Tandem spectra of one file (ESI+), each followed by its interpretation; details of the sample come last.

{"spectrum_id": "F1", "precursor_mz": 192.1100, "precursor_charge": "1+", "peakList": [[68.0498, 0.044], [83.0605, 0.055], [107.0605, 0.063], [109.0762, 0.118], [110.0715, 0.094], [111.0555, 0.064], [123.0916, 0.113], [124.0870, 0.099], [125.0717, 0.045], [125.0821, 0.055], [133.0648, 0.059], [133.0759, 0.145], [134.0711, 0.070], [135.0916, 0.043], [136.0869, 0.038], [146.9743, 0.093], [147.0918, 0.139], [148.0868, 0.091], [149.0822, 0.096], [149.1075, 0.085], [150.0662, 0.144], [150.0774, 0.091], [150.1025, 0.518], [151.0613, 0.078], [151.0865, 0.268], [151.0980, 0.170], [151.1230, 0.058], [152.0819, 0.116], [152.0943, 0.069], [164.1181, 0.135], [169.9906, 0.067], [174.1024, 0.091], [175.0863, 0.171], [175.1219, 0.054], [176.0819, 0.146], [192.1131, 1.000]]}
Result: Small ions: 151.0980 C7H11N4+, 150.1025 C8H12N3+, 150.0774 C6H8N5+, 149.0822 C7H9N4+, 148.0868 C8H10N3+, 136.0869 C7H10N3+, 134.0711 C7H8N3+, 125.0821 C5H9N4+, 124.0870 C6H10N3+, 123.0916 C7H11N2+, 111.0555 C5H7N2O+, 110.0715 C5H8N3+, 109.0762 C6H9N2+, 83.0605 C4H7N2+, 68.0498 C4H6N+. Commonly read as 110.0715 (histidine immonium), though other structures fit. It comes off at 11.8 min.

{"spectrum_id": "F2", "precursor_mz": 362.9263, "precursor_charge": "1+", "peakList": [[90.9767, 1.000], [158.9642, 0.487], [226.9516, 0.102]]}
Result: Likely salt cluster ion: C5H5O10Na6+. It comes off at 11.8 min.

{"spectrum_id": "F3", "precursor_mz": 148.0869, "precursor_charge": "1+", "peakList": [[64.9277, 0.025], [66.0342, 0.012, "C4H4N+"], [67.0294, 0.010, "C3H3N2+"], [80.0496, 0.034, "C5H6N+"], [105.9536, 0.007], [106.0655, 0.006, "C7H8N+"], [107.0604, 0.063, "C6H7N2+"], [108.0446, 0.016], [108.0556, 0.084, "C5H6N3+"], [108.0680, 0.038, "C6H8N2+•"], [108.0805, 0.009, "C7H10N+"], [120.0556, 0.010, "C6H6N3+"], [121.0759, 0.046, "C7H9N2+"], [122.0714, 0.010, "C6H8N3+"], [123.9644, 0.075], [124.9678, 0.012], [125.0707, 0.010], [126.0658, 0.014], [148.0868, 1.000, "precursor"]]}
Result: Ion formula probably C8H10N3+. It comes off at 11.7 min.

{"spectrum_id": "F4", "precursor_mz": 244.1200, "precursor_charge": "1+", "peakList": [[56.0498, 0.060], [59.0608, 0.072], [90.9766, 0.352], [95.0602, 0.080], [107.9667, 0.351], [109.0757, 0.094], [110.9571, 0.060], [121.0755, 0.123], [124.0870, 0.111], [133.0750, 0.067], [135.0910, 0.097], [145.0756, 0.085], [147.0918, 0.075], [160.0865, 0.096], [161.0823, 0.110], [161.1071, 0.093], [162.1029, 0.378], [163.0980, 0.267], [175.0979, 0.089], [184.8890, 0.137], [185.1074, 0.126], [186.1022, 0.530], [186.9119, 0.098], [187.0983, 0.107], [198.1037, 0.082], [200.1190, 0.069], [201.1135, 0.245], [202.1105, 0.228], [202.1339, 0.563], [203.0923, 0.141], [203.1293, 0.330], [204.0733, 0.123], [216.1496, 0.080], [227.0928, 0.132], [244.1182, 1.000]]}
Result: Mass differences fit NH3 to 227.0928, C2H2O to 202.1105, HNCO to 201.1135. Small ions: 163.0980 C8H11N4+, 162.1029 C9H12N3+, 161.1071 C10H13N2+, 161.0823 C8H9N4+, 160.0865 C9H10N3+, 147.0918 C9H11N2+, 145.0756 C9H9N2+, 124.0870 C6H10N3+, 121.0755 C7H9N2+, 109.0757 C6H9N2+, 95.0602 C5H7N2+, 59.0608 C2H7N2+, 56.0498 C3H6N+. It comes off at 11.8 min.

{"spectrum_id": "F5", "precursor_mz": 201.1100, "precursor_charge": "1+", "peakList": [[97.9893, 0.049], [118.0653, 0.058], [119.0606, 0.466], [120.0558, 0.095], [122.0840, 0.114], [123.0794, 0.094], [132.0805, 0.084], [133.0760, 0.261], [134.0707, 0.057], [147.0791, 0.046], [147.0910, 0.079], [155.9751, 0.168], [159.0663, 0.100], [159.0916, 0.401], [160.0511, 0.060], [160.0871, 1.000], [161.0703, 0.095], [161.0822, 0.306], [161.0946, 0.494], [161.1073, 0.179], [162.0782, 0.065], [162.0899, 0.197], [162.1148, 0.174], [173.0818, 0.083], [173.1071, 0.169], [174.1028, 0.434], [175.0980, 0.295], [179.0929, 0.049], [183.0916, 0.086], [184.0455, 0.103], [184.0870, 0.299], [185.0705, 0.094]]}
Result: Small ions: 134.0707 C7H8N3+, 133.0760 C8H9N2+, 132.0805 C9H10N+, 120.0558 C6H6N3+, 119.0606 C7H7N2+, 118.0653 C8H8N+. It comes off at 11.7 min.

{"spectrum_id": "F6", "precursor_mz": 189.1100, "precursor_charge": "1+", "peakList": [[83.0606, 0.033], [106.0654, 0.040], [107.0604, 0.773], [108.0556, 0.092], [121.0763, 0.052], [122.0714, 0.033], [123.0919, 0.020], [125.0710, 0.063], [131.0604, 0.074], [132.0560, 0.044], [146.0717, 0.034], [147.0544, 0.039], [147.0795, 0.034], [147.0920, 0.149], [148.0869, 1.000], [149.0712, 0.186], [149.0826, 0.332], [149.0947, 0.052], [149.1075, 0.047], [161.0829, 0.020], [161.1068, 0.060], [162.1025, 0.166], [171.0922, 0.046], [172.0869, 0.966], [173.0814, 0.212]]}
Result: Small ions: 121.0763 C7H9N2+, 108.0556 C5H6N3+, 107.0604 C6H7N2+. It comes off at 11.8 min.

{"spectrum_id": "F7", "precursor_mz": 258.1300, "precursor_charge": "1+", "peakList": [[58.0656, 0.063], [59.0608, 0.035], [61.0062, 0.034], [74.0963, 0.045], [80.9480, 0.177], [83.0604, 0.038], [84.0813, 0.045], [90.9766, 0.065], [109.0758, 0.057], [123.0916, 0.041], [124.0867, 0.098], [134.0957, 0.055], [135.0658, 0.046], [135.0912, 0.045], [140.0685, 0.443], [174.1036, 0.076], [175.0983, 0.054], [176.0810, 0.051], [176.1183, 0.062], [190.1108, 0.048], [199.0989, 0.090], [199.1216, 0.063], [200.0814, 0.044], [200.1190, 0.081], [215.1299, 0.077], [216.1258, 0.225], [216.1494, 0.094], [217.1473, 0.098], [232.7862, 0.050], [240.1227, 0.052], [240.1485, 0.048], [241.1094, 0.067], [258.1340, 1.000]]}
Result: Small ions: 84.0813 C5H10N+, 74.0963 C4H12N+, 59.0608 C2H7N2+, 58.0656 C3H8N+. It comes off at 11.8 min.

{"spectrum_id": "F8", "precursor_mz": 247.1186, "precursor_charge": "1+", "peakList": [[59.0607, 0.035], [119.0603, 0.027], [122.0704, 0.029], [123.0917, 0.029], [124.0869, 1.000, "C6H10N3+"], [125.0707, 0.036], [135.0913, 0.025], [136.0617, 0.227], [136.0871, 0.042, "C7H10N3+"], [137.0705, 0.030], [147.0915, 0.032], [148.0869, 0.048, "C8H10N3+"], [160.0874, 0.038], [163.0862, 0.044, "C9H11N2O+"], [163.0980, 0.054, "C8H11N4+"], [164.0816, 0.087, "C8H10N3O+"], [187.0986, 0.043, "C10H11N4+"], [187.1228, 0.041], [188.0807, 0.190], [188.1183, 0.100, "C11H14N3+"], [189.0768, 0.092, "C9H9N4O+"], [189.1013, 0.049, "C11H13N2O+"], [189.1155, 0.026], [201.1132, 0.126, "C11H13N4+"], [204.1093, 0.028], [204.1260, 0.077], [205.1065, 0.309], [205.1461, 0.081], [206.0905, 0.049], [206.1078, 0.030], [206.1292, 0.130], [219.0875, 0.025], [219.1251, 0.027], [229.1087, 0.033], [230.1278, 0.042], [247.1198, 0.422, "precursor"]]}
Result: Ion formula C12H15N4O2+; adduct and structure open. A better scan would help confirm this. It comes off at 11.7 min.

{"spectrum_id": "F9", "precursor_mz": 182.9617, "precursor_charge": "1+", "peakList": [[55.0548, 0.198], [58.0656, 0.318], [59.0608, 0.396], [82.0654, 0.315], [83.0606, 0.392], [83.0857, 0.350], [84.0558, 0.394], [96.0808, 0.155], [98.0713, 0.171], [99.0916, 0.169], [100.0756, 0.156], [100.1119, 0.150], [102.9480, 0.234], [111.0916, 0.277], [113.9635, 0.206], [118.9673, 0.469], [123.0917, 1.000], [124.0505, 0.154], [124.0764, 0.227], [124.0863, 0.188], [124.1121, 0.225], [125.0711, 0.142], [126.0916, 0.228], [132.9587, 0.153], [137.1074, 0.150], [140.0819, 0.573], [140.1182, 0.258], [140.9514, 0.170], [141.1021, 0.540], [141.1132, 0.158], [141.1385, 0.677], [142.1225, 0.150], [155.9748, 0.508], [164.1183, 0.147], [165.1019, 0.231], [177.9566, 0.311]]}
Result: Reads as inorganic or metal-containing ion. A better scan would help confirm this. It comes off at 11.8 min.

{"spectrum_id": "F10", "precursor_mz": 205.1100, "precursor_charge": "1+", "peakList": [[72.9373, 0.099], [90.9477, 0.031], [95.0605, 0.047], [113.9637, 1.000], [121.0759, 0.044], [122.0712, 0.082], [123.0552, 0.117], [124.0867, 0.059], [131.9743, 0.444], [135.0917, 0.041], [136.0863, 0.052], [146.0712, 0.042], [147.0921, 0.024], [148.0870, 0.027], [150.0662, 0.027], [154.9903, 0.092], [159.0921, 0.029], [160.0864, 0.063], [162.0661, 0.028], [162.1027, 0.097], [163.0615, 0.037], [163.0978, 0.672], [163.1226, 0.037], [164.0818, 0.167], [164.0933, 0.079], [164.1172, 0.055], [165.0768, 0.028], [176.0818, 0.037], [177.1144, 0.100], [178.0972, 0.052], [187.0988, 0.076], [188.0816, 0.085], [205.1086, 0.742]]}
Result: Mass differences fit CO to 177.1144. Small ions: 163.0978 C8H11N4+, 162.1027 C9H12N3+, 124.0867 C6H10N3+, 123.0552 C6H7N2O+, 122.0712 C6H8N3+. It comes off at 11.7 min.

{"spectrum_id": "F11", "precursor_mz": 254.2476, "precursor_charge": "1+", "peakList": [[55.0547, 0.095, "C4H7+"], [57.0704, 0.185, "C4H9+"], [58.0655, 0.020], [60.0449, 0.218, "C2H6NO+"], [69.0702, 0.413, "C5H9+"], [71.0858, 0.072, "C5H11+"], [72.0810, 0.020], [83.0856, 0.338, "C6H11+"], [85.1012, 0.074, "C6H13+"], [95.0858, 0.013], [97.1011, 0.197, "C7H13+"], [99.1168, 0.015], [108.0136, 0.013], [111.1169, 0.106, "C8H15+"], [123.1159, 0.014], [125.1324, 0.068, "C9H17+"], [139.1482, 0.012], [172.0863, 0.026], [173.0816, 0.016], [177.0086, 0.171], [185.8898, 0.019], [186.9122, 0.103], [191.0236, 0.023], [195.1756, 0.018], [195.2107, 0.027, "C14H27+"], [203.9951, 0.012], [204.0195, 0.014], [212.1190, 0.018], [212.2041, 0.015], [212.2373, 0.597, "C14H30N+"], [213.1129, 0.060], [213.1385, 0.014], [213.2405, 0.052], [214.0223, 0.017], [254.2476, 1.000, "precursor"]]}
Result: Ion C16H32NO+, likely [M+H]+ of C16H31NO; structure open. It comes off at 11.8 min.

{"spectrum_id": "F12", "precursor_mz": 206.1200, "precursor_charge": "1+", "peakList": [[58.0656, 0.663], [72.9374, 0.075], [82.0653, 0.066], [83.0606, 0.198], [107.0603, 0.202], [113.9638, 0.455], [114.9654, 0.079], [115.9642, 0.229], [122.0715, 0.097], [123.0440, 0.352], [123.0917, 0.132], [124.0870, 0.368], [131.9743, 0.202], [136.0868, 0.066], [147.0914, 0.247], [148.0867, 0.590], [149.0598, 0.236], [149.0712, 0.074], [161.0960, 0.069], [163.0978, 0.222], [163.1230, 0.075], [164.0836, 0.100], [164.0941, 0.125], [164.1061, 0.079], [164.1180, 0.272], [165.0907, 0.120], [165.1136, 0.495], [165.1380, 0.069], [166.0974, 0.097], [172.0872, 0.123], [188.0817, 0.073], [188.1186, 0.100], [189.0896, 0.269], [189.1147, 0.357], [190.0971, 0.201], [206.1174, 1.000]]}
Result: Small ions: 58.0656 C3H8N+. It comes off at 11.8 min.

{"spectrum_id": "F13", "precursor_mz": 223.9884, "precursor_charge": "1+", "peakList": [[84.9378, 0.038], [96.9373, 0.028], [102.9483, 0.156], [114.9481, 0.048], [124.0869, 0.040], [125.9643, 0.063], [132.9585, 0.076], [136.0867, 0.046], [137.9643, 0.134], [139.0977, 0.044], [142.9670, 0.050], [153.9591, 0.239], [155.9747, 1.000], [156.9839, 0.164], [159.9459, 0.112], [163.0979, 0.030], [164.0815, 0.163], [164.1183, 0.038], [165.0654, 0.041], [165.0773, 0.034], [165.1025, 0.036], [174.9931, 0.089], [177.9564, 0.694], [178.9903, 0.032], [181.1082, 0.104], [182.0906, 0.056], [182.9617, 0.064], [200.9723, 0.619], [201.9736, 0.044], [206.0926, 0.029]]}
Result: Reads as inorganic or metal-containing ion. It comes off at 11.7 min.

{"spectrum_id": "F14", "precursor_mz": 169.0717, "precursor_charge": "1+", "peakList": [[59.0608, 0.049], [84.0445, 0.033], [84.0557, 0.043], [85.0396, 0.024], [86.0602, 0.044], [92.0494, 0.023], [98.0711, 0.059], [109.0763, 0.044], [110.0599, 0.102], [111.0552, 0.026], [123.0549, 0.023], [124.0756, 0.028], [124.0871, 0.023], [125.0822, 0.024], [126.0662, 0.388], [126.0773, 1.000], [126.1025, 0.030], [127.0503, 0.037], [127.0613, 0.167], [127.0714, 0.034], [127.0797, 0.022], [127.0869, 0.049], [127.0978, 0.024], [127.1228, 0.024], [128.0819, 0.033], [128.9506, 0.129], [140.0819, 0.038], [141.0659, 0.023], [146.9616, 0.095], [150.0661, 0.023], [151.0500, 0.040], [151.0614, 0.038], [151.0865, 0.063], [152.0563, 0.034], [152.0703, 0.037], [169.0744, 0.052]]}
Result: Ion C6H9N4O2+, likely [M+H]+ of C6H8N4O2; structure open. Much of the strong signal is not assigned to this ion. It comes off at 11.7 min.

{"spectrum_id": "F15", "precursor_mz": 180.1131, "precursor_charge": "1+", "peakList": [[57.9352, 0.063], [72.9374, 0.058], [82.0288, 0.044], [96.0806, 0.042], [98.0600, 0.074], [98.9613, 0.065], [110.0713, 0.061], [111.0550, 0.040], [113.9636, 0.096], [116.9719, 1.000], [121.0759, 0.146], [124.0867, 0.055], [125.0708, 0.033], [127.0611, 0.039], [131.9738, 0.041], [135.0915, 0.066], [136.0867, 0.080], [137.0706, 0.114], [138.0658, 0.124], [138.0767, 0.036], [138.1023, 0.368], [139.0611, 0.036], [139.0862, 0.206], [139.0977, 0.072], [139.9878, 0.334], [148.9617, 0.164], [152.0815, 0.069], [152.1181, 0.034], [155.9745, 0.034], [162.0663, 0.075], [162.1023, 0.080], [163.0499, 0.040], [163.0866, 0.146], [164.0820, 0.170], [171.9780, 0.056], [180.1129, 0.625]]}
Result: Ion formula probably C9H14N3O+. A better scan would help confirm this. It comes off at 11.7 min.

{"spectrum_id": "F16", "precursor_mz": 137.1073, "precursor_charge": "1+", "peakList": [[54.0343, 0.021, "C3H4N+"], [55.0295, 0.012, "C2H3N2+"], [56.0500, 0.027, "C3H6N+"], [67.0293, 0.008, "C3H3N2+"], [68.0498, 0.051, "C4H6N+"], [69.0450, 0.039, "C3H5N2+"], [79.0543, 0.012, "C6H7+"], [82.0655, 0.016, "C5H8N+"], [83.0606, 0.011, "C4H7N2+"], [84.0445, 0.013], [84.0557, 0.009], [93.0447, 0.010, "C5H5N2+"], [93.0700, 0.012, "C7H9+"], [94.0652, 0.019, "C6H8N+"], [95.0604, 0.103, "C5H7N2+"], [96.0446, 0.061], [96.0556, 0.107], [96.0807, 0.035, "C6H10N+"], [97.0396, 0.020], [97.0642, 0.032], [97.0760, 0.013, "C5H9N2+"], [98.0713, 0.009], [108.0682, 0.008], [109.0761, 0.090, "C6H9N2+"], [110.0599, 0.045], [110.0713, 0.112], [110.0964, 0.077, "C7H12N+"], [111.0554, 0.019], [119.0605, 0.049], [120.0444, 0.020], [120.0557, 0.010], [120.0807, 0.013, "C8H10N+"], [121.0763, 0.008, "C7H9N2+"], [122.0838, 0.034, "C7H10N2+•"], [123.0680, 0.029], [137.1073, 1.000, "precursor"]]}
Result: Ion formula C8H13N2+; adduct and structure open. It comes off at 11.7 min.

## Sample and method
Source given for the study: C57BL/6N
MS platform: Q Exactive
Latitude and longitude as deposited: 42.06 N, 87.67 W
Time: surgery
Extract: methanol-water (1:1)
Method: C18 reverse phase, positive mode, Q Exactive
Material: drinking water
Project: ONR Primary - Stool
